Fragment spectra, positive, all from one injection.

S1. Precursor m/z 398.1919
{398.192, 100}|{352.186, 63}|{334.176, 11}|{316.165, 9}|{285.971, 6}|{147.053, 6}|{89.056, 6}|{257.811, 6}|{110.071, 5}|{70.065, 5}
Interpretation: Tentative formulas, best first: C18H28N3O7+ (75% of fragment height). If right, neutral C18H27N3O7, [M+H]+. Assuming C18H28N3O7+: assigned ions: 352.186 C17H26N3O5+, 334.176 C17H24N3O4+, 316.165 C17H22N3O3+, 110.071 C5H8N3+, 70.065 C4H8N+. Mass differences fit CH2O2 to 352.186, CH2O2 + H2O to 334.176. tR 2.2 min.

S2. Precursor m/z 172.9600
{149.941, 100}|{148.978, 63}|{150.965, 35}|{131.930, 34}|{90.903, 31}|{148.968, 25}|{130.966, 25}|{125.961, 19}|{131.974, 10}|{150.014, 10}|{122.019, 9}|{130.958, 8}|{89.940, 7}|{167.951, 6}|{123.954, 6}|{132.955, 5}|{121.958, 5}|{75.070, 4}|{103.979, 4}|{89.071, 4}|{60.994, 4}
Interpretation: Likely inorganic or metal-containing ion. Confidence 0.80. tR 2.8 min.

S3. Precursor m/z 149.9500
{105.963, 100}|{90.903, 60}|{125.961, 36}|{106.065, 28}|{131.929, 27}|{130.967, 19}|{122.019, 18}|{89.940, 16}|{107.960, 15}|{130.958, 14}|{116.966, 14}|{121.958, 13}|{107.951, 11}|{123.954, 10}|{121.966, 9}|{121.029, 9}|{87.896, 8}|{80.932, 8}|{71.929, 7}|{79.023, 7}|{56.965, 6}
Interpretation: Likely inorganic or metal-containing ion. Confidence 0.80. tR 2.9 min.

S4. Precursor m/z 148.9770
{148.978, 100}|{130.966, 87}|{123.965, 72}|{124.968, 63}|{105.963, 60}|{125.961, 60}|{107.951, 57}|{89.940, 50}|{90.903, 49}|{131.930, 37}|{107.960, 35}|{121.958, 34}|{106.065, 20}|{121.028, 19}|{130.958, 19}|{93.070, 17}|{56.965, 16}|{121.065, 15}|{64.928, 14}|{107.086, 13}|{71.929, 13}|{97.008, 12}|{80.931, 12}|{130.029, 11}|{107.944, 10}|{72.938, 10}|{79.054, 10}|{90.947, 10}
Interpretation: Reads as iron adduct ion (FeC2H7NO3+). A better scan would help confirm this. Confidence 0.95. tR 3.0 min.

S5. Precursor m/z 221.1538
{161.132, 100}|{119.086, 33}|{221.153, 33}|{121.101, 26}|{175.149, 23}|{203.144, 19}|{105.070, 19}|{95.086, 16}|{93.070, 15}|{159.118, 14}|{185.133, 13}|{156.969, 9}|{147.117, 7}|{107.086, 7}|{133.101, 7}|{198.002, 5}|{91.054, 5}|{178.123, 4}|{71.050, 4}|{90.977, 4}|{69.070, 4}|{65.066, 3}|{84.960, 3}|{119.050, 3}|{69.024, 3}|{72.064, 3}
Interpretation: Likely formula C14H20O2 ([M+H]+, ion C14H21O2+). Confidence 0.82. tR 3.0 min.
Annotated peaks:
221.153: precursor
203.144: C14H19O+ loss of H2O
185.133: C14H17+ loss of 2 H2O
175.149: C13H19+ loss of CH2O2
161.132: C12H17+ loss of C2H4O2
159.118: C12H15+ loss of C2H6O2
147.117: C11H15+ loss of C3H6O2
133.101: C10H13+ loss of C4H8O2
121.101: C9H13+
119.086: C9H11+
107.086: C8H11+
105.070: C8H9+
95.086: C7H11+
93.070: C7H9+
91.054: C7H7+

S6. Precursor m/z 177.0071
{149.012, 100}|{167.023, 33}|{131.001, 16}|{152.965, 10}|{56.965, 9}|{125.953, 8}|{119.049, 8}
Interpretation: Reads as calcium adduct ion (CaC4H9O5+). Confidence 0.97. tR 2.5 min.

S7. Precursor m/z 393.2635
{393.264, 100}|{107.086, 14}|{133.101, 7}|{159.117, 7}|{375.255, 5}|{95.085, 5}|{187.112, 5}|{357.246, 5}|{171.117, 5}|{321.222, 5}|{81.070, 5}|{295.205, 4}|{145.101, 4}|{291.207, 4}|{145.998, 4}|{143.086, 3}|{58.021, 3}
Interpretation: Ion formula probably C23H37O5+. Confidence 0.71. tR 3.1 min.
Chance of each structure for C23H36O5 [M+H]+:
CC1C(=O)C23C4CC5C(C)(C)CCC(O)C5(C)C2C(O)CC1C3OC(C)(C)O4 (0.06)
CC12CCC(C(O)CO)CC1=CCC1C2C(=O)CC2(C)C(C(O)CO)CCC12 (0.06)
CC1=C2C(O)C(=O)C3(C)C(O)CC4OCC4(C)C3C(C)C(O)(CC1C)C2(C)C (0.05)
CC1=C2C(C)C(=O)C3(C)C(O)CC4OCC4(C)C3C(C)C(O)(CC1O)C2(C)C (0.05)
CC12CCC(O)CC1(O)CCC1C2CCC2(C)C(C3COC(=O)C3)CCC12O (0.03)
none of these (0.75)
Annotated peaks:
393.264: precursor
321.222: C23H29O+ loss of H8O4
295.205: C21H27O+ loss of C2H10O4
187.112: C13H15O+
171.117: C13H15+
159.117: C12H15+
145.101: C11H13+
143.086: C11H11+
133.101: C10H13+
107.086: C8H11+
95.085: C7H11+
81.070: C6H9+

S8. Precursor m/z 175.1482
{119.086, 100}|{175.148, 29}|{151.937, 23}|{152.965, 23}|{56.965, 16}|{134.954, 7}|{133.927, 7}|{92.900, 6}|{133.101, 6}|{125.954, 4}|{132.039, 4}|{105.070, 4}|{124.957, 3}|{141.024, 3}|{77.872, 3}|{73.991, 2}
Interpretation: Ion formula probably C13H19+. Confidence 0.70. tR 3.0 min.
Annotated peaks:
175.148: precursor
133.101: C10H13+ loss of C3H6
119.086: C9H11+ loss of C4H8
105.070: C8H9+ loss of C5H10

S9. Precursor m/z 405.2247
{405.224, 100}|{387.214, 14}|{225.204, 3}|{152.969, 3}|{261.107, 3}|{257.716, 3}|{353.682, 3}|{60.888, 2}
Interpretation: Ion formula probably C21H34NaO6+. tR 2.6 min.

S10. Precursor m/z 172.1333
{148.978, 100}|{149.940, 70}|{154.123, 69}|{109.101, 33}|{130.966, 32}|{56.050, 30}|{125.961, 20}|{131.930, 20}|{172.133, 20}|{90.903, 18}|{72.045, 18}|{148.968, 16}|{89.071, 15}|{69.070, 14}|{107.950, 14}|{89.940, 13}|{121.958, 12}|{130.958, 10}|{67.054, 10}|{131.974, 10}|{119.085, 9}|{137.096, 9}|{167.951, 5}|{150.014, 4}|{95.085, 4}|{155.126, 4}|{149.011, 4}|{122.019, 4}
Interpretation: The ion is C9H18NO2+. Some main peaks are unassigned, so the spectrum may be mixed. tR 2.6 min.

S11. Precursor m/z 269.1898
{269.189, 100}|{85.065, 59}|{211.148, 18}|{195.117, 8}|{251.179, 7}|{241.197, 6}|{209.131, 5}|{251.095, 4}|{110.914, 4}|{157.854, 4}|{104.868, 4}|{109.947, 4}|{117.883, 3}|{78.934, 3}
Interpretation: The ion is C19H25O+. A better scan would help confirm this. Confidence 0.96. tR 2.7 min.
Chance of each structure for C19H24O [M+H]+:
1-(2-methylnaphthalen-1-yl)-2-propylpentan-1-one, CCCC(CCC)C(=O)c1c(C)ccc2ccccc12 (0.21)
3,5,5-trimethyl-1-naphthalen-1-ylhexan-1-one, CC(CC(=O)c1cccc2ccccc12)CC(C)(C)C (0.06)
1-(4-methylnaphthalen-1-yl)-2-propylpentan-1-one, CCCC(CCC)C(=O)c1ccc(C)c2ccccc12 (0.04)
none of these (0.69)
Annotated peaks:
269.189: precursor
251.179: C19H23+ loss of H2O
211.148: C16H19+ loss of C3H6O
195.117: C15H15+ loss of C4H10O
85.065: C5H9O+

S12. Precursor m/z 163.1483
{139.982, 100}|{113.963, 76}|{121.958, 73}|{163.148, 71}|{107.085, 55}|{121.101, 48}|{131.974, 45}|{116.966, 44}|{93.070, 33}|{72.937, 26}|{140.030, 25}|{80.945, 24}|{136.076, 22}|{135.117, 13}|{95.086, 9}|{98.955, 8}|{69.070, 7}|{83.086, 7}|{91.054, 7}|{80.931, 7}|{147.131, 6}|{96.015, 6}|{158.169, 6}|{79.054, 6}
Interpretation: The ion is C12H19+. A better scan would help confirm this. Some main peaks are unassigned, so the spectrum may be mixed. tR 2.9 min.

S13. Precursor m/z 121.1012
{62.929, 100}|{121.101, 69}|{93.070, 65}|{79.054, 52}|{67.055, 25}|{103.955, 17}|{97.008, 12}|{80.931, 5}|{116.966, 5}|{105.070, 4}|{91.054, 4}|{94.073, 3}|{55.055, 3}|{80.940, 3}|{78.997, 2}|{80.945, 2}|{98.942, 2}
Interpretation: The ion is C9H13+. Confidence 1.00. tR 2.7 min.
Annotated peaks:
121.101: precursor
93.070: C7H9+ loss of C2H4
79.054: C6H7+ loss of C3H6
67.055: C5H7+ loss of C4H6

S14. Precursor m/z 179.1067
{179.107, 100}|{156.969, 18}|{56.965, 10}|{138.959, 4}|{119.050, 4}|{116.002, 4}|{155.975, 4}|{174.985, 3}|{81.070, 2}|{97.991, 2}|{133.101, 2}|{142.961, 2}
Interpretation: The ion is C11H15O2+. A better scan would help confirm this. tR 2.9 min.

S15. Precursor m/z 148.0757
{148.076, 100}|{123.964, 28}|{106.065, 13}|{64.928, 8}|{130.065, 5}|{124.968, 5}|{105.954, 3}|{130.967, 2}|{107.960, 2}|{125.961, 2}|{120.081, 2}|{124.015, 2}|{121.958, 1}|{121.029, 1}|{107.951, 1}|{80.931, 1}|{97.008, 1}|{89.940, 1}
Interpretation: The ion is C9H10NO+. tR 3.0 min.

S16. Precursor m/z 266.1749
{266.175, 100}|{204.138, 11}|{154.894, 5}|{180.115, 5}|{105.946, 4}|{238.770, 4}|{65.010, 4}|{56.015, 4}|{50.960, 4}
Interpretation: Likely formula C15H23NO3 ([M+H]+, ion C15H24NO3+). tR 2.3 min.

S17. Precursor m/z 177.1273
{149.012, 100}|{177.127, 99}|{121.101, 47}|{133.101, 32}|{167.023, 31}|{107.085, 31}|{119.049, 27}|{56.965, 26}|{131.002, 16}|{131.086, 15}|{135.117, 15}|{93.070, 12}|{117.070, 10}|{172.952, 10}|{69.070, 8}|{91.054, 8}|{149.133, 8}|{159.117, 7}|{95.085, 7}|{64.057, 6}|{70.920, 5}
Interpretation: The ion is C12H17O+. A better scan would help confirm this. Confidence 0.97. tR 2.7 min.
Chance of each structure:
5-(cyclohexen-1-yl)-3-methylpenta-2,4-dienal, CC(C=CC1=CCCCC1)=CC=O as [M+H]+ (0.07)
Dihydrojasmonic Acid, CCCCCC1C(=O)CCC1CC(=O)O as [M+H-2H2O]+ (0.04)
spiro[5.6]dodeca-8,11-dien-5-one, O=C1CCCCC12C=CCC=CC2 as [M+H]+ (0.04)
none of these (0.85)
Annotated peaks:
177.127: precursor
159.117: C12H15+ loss of H2O
149.133: C11H17+ loss of CO
135.117: C10H15+ loss of C2H2O
133.101: C10H13+ loss of C2H4O
131.086: C10H11+ loss of C2H6O
121.101: C9H13+ loss of C3H4O
119.049: C8H7O+ loss of C4H10
117.070: C9H9+ loss of C3H8O
107.085: C8H11+ loss of C4H6O
95.085: C7H11+ loss of C5H6O
93.070: C7H9+ loss of C5H8O
91.054: C7H7+ loss of C5H10O
69.070: C5H9+

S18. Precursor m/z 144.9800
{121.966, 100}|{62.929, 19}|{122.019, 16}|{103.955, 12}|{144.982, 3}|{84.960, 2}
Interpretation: Likely inorganic or metal-containing ion. Confidence 0.80. tR 2.3 min.

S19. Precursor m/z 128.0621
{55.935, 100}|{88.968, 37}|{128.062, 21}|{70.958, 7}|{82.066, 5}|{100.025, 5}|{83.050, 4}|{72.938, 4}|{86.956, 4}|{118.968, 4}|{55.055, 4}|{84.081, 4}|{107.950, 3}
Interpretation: Likely inorganic or metal-containing ion. Confidence 0.80. tR 3.0 min.

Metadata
Organism: Rattus
Instrument: Q Exactive
Preparation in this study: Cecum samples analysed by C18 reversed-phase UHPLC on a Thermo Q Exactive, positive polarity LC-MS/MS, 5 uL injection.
Material: cecum
Method: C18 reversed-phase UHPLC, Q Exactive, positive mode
Study: SEED - Rat Cecum
Repository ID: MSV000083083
